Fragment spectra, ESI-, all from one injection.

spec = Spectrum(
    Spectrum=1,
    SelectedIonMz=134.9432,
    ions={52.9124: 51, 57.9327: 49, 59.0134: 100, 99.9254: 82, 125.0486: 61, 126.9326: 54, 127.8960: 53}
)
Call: Reads as inorganic or metal-containing ion. (p = 0.65) The spectrum may be mixed. Retention time: 901 s. Energy setting: 35.

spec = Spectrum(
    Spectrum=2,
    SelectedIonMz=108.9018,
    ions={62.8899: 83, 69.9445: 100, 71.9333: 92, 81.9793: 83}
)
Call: Reads as inorganic or metal-containing ion. (p = 0.65). Retention time: 883 s. Energy setting: 35.

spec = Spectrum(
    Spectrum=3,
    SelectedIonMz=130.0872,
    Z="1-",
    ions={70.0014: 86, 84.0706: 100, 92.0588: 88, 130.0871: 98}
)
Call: Tentative composition C6H12NO2-. A better scan would help confirm this. Much of the strong signal is not assigned to this ion. Retention time: 920 s. Energy setting: 35.

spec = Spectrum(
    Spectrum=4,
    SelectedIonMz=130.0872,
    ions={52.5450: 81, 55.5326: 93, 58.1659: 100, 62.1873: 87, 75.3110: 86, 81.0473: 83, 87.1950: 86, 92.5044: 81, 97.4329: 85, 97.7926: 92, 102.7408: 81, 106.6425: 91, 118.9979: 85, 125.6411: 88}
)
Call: Tentative composition C6H12NO2-. A better scan would help confirm this. Much of the strong signal is not assigned to this ion. Retention time: 950 s. Energy setting: 35.

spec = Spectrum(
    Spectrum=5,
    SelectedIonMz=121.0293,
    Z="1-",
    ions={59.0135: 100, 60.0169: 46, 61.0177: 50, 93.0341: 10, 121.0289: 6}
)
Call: Likely formula C7H6O2 ([M-H]-, ion C7H5O2-). Retention time: 890 s. Energy setting: 35.

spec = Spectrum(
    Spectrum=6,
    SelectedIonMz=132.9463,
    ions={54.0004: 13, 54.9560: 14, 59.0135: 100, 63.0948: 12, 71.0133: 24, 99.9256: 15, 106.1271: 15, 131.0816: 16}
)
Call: Unknown. Retention time: 943 s. Energy setting: 35.

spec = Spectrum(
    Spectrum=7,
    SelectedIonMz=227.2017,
    ions={59.0135: (100, "C2H3O2-"), 60.0168: 6, 74.9833: 5, 148.0250: 5, 148.9725: 6, 166.9833: 22, 184.0852: 5, 193.8696: 4, 204.9117: 4, 222.7853: 4, 227.2016: (27, "precursor")}
)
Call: Composition C14H27O2-; not identified further. A better scan would help confirm this. (p = 0.98) The spectrum may be mixed. Retention time: 921 s. Energy setting: 35.

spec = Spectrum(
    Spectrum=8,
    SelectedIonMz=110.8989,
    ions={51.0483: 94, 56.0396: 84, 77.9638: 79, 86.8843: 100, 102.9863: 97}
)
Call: Reads as inorganic or metal-containing ion. (p = 0.65) The spectrum may be mixed. Retention time: 911 s. Energy setting: 35.

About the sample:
Organism or sample type: Vibrio cholerae
Instrument: Thermo Fusion Orbitrap
Sample metadata: method: hilic neg; material: bacterial cells; strain: N16961 background; sample source: Bacterial origin; factor: mutanat
Dataset: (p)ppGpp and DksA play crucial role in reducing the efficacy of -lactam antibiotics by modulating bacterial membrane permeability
